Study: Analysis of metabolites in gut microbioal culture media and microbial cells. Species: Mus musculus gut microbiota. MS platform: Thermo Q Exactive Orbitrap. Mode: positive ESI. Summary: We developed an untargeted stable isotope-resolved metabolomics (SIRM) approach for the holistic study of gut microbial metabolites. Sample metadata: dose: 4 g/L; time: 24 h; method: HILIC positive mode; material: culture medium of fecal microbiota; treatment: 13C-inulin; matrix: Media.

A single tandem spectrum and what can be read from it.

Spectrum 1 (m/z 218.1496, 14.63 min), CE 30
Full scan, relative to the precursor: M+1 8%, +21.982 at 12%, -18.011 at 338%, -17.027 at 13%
strong (>30%): 72.0815 [C4H10N+] 89.1078 [C4H13N2+] 132.0113 142.9962 216.1561
medium (5-30%): 53.0394 [C4H5+] 59.0612 [C2H7N2+] 60.0815 [C3H10N+] 84.0814 [C5H10N+] 86.0064 95.0494 [C6H7O+] 100.0247 113.0348 [C4H5N2O2+] 130.0500 [C5H8NO3+ (C4H12N2 lost)] 160.0227 171.0220 199.1074 213.9687
ID: Ion formula probably C9H20N3O3+. Class: Carboxylic acids and derivatives. (p = 0.58)
